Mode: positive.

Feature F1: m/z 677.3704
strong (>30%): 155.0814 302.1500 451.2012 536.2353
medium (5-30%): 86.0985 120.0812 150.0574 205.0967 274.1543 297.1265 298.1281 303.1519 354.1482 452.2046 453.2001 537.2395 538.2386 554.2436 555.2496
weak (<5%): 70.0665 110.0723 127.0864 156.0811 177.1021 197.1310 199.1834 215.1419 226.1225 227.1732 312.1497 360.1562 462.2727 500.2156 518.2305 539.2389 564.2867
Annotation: Likely formula C33H52N6O7S ([M+H]+, ion C33H53N6O7S+). Likely class: Polypeptides. Confidence 0.89. Retention time: 236 s.
Peak formulas, by exact mass: 127.0864: C6H11N2O+; 150.0574: C5H12NO2S+; 155.0814: C7H11N2O2+; 177.1021: C10H13N2O+; 205.0967: C11H13N2O2+; 274.1543: C15H20N3O2+; 451.2012: C21H31N4O5S+; 453.2001: C25H29N2O6+; 536.2353: C30H36N2O5S+•; 554.2436: C30H38N2O6S+•

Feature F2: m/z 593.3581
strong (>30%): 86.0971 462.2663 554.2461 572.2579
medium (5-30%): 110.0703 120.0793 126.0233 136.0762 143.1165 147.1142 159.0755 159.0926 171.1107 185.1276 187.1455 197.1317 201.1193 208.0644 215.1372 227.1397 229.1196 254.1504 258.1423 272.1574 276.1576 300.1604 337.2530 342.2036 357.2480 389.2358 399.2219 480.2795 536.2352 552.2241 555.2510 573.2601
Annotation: By mass alone: 136.0762 C8H10NO+. Retention time: 244 s.

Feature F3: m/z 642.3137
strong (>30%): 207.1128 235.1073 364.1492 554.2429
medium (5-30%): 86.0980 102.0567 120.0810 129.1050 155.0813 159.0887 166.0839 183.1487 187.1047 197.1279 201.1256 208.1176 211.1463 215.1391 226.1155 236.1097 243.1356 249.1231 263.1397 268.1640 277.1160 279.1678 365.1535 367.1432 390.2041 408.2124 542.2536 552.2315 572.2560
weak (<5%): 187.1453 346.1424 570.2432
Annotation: Likely formula C32H43N5O9 ([M+H]+, ion C32H44N5O9+). Confidence 0.86. Retention time: 244 s.
Peak formulas, by exact mass: 155.0813: C7H11N2O2+; 183.1487: C10H19N2O+; 197.1279: C10H17N2O2+; 207.1128: C11H15N2O2+; 215.1391: C10H19N2O3+; 235.1073: C12H15N2O3+; 243.1356: C14H17N3O+•; 249.1231: C13H17N2O3+; 263.1397: C14H19N2O3+; 364.1492: C17H22N3O6+; 408.2124: C20H30N3O6+; 542.2536: C31H34N4O5+•; 552.2315: C29H34N3O8+ loss of C3H10N2O; 570.2432: C29H36N3O9+ loss of C3H8N2

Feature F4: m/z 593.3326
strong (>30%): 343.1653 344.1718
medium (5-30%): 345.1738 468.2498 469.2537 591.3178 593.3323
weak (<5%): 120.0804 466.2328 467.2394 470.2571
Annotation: Likely formula C33H44N4O6 ([M+H]+, ion C33H45N4O6+). Likely class: Tetrapyrroles and derivatives. Confidence 0.72. Retention time: 249 s.
Peak formulas, by exact mass: 343.1653: C19H23N2O4+; 344.1718: C19H24N2O4+•; 466.2328: C26H32N3O5+; 468.2498: C26H34N3O5+; 593.3323: C33H45N4O6+ (precursor)
Chance of each structure for C33H44N4O6 [M+H]+: CCC1=C(C)C(Cc2[nH]c(C=C3N=C(CC4NC(=O)C(C)C4CC)C(C)=C3CCC(=O)O)c(CCC(=O)O)c2C)NC1=O (in silico): 0.16; something else: 0.84

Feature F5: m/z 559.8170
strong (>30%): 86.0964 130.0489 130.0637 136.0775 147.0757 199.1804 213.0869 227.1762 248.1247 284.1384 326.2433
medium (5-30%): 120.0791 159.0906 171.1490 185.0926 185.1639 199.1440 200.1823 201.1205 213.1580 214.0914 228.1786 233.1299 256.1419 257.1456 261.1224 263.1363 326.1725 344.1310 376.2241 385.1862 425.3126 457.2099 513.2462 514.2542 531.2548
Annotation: By mass alone: 171.1490 C9H19N2O+, 147.0757 C5H11N2O3+, 86.0964 C5H12N+. Commonly read as 86.0964 (leucine or isoleucine immonium), though other structures fit. Retention time: 249 s.

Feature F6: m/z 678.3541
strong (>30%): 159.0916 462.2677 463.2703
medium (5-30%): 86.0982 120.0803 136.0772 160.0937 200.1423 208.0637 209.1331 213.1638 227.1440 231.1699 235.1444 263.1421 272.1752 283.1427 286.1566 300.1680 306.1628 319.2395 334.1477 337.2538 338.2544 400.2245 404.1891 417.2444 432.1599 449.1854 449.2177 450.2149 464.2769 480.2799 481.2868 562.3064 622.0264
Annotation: Ion formula probably C32H56NO12S+. This scan alone may not settle the call. Retention time: 251 s.

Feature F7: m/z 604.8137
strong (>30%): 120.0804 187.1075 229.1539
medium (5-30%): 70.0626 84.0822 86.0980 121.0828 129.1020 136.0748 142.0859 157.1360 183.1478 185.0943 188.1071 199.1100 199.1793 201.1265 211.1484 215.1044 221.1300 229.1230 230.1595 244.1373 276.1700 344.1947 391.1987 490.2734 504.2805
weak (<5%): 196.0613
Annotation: By mass alone: 142.0859 C7H12NO2+. Retention time: 260 s.

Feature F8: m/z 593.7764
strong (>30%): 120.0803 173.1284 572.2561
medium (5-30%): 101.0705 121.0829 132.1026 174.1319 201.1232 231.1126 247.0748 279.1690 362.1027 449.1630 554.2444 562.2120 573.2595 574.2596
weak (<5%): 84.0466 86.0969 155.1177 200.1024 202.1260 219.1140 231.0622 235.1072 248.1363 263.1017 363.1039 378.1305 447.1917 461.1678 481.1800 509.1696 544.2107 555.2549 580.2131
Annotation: By mass alone: 173.1284 C8H17N2O2+, 101.0705 C4H9N2O+. Retention time: 264 s.

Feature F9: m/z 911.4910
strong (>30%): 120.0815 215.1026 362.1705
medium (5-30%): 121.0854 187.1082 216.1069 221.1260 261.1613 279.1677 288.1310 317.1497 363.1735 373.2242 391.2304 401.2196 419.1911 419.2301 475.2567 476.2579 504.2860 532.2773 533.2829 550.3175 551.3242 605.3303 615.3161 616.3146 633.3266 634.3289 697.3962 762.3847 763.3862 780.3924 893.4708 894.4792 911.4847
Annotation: Likely formula C45H66N8O12 ([M+H]+, ion C45H67N8O12+). Confidence 0.73. Retention time: 270 s.
Peak formulas, by exact mass: 187.1082: C8H15N2O3+; 215.1026: C9H15N2O4+; 221.1260: C8H13N8+; 279.1677: C11H19N8O+; 288.1310: C10H18N5O5+; 362.1705: C18H24N3O5+; 373.2242: C20H29N4O3+; 391.2304: C15H31N6O6+; 532.2773: C26H38N5O7+; 634.3289: C27H48N5O12+; 911.4847: C45H67N8O12+ (precursor)

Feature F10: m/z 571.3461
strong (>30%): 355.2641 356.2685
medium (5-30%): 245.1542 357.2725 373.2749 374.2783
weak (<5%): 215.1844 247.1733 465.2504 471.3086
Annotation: Ion formula C30H51O10+; adduct and structure open. Some main peaks are unassigned, so the spectrum may be mixed. Retention time: 289 s.

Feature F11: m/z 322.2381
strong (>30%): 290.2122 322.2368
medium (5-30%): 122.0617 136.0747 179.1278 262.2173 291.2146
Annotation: Likely formula C19H31NO3 ([M+H]+, ion C19H32NO3+). This scan alone may not settle the call. Confidence 0.91. Retention time: 290 s.
Peak formulas, by exact mass: 136.0747: C8H10NO+; 262.2173: C17H28NO+ loss of C2H4O2; 290.2122: C18H28NO2+ loss of CH4O; 322.2368: C19H32NO3+ (precursor)
Chance of each structure for C19H31NO3 [M+H]+: Penicolinate D, COC(=O)c1ccc(CCCCCCCCCCC(C)O)cn1: 0.09; CCCCCCCCC1CCC(O)c2[nH]c(C)c(OC)c(=O)c21: 0.03; something else: 0.88

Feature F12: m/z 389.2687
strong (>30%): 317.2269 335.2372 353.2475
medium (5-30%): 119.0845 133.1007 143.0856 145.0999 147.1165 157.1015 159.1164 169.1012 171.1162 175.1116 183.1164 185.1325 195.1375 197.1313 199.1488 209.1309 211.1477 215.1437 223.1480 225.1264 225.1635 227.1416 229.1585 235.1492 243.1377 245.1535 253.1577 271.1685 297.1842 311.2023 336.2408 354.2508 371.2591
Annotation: [M+H-H2O]+ of C24H38O5, probably 7-Ketodeoxycholic acid, CC(CCC(=O)O)C1CCC2C3C(=O)CC4CC(O)CCC4(C)C3CC(O)C12C. Likely class: Steroids and steroid derivatives. Confidence 0.74. Retention time: 293 s.
Peak formulas, by exact mass: 119.0845: C9H11+; 133.1007: C10H13+; 143.0856: C11H11+; 147.1165: C11H15+; 157.1015: C12H13+; 159.1164: C12H15+; 169.1012: C13H13+; 171.1162: C13H15+; 175.1116: C12H15O+; 183.1164: C14H15+; 185.1325: C14H17+; 195.1375: C12H19O2+; 199.1488: C15H19+; 211.1477: C16H19+; 215.1437: C15H19O+; 225.1635: C17H21+; 229.1585: C16H21O+; 243.1377: C16H19O2+; 245.1535: C16H21O2+; 271.1685: C18H23O2+; 317.2269: C24H29+ loss of H8O4; 335.2372: C24H31O+ loss of 3 H2O; 353.2475: C24H33O2+ loss of 2 H2O; 371.2591: C24H35O3+ loss of H2O
Chance of each structure: 7-Ketodeoxycholic acid, CC(CCC(=O)O)C1CCC2C3C(=O)CC4CC(O)CCC4(C)C3CC(O)C12C as [M+H-H2O]+: 0.74; 9(11),(5beta)-Cholenic acid-3alpha-ol-12-one, CC(CCC(=O)O)C1CCC2C3CCC4CC(O)CCC4(C)C3=CC(=O)C12C as [M+H]+: 0.04; something else: 0.22

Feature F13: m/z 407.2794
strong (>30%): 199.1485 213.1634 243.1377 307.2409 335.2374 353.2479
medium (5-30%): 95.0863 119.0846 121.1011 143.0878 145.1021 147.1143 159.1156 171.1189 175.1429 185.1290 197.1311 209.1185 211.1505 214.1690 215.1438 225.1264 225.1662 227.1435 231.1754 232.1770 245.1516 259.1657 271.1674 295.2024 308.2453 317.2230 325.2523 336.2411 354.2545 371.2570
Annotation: [M+H]+ of C24H38O5, probably 3-alpha-7-beta-12-keto, CC(CCC(=O)O)C1CCC2C3C(O)CC4CC(O)CCC4(C)C3CC(=O)C12C. Likely class: Steroids and steroid derivatives. Confidence 0.79. Retention time: 295 s.
Peak formulas, by exact mass: 95.0863: C7H11+; 119.0846: C9H11+; 121.1011: C9H13+; 145.1021: C11H13+; 199.1485: C15H19+; 213.1634: C16H21+; 215.1438: C15H19O+; 307.2409: C23H31+; 325.2523: C23H33O+ loss of CH6O4; 335.2374: C24H31O+ loss of H8O4; 353.2479: C24H33O2+ loss of 3 H2O; 354.2545: C24H34O2+•; 371.2570: C24H35O3+ loss of 2 H2O
Chance of each structure for C24H38O5 [M+H]+: 3-alpha-7-beta-12-keto, CC(CCC(=O)O)C1CCC2C3C(O)CC4CC(O)CCC4(C)C3CC(=O)C12C: 0.79; CC(CCC(=O)O)C1CC(=O)C2C3CCC4CC(O)CCC4(C)C3CC(O)C12C: 0.03; something else: 0.18

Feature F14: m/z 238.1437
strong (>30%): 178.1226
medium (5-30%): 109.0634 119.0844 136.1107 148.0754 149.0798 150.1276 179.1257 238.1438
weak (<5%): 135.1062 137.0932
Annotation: Likely formula C13H19NO3 ([M+H]+, ion C13H20NO3+). This scan alone may not settle the call. Confidence 0.83. Retention time: 300 s.
Peak formulas, by exact mass: 148.0754: C9H10NO+ loss of C4H10O2; 150.1276: C10H16N+ loss of C3H4O3; 178.1226: C11H16NO+ loss of C2H4O2; 238.1438: C13H20NO3+ (precursor)

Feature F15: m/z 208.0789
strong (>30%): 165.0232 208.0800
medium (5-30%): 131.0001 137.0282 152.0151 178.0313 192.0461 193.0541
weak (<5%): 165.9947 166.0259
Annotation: Ion formula probably C11H14NOS+. The call may need more than this one scan. Confidence 0.82. Retention time: 308 s.
Peak formulas, by exact mass: 165.0232: C8H7NOS+•; 178.0313: C9H8NOS+ loss of C2H6; 208.0800: C11H14NOS+ (precursor)

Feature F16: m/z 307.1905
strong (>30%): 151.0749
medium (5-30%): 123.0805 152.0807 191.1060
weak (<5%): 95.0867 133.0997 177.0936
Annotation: Tentatively 5'-Carboxy-gamma-chromanol, Cc1c(O)cc2c(c1C)OC(C)(CCCC(C)C(=O)O)CC2 or a related isomer (C18H26O4, [M+H]+). Confidence 0.51. Retention time: 330 s.
Peak formulas, by exact mass: 123.0805: C8H11O+; 151.0749: C9H11O2+; 191.1060: C12H15O2+
Chance of each structure for C18H26O4 [M+H]+: 5'-Carboxy-gamma-chromanol, Cc1c(O)cc2c(c1C)OC(C)(CCCC(C)C(=O)O)CC2: 0.36; Cc1cc(O)c(C)c2c1OC(C)(CCCC(C)C(=O)O)CC2 (in silico): 0.03; something else: 0.61

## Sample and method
Organism: Mus musculus
MS platform: impact
Study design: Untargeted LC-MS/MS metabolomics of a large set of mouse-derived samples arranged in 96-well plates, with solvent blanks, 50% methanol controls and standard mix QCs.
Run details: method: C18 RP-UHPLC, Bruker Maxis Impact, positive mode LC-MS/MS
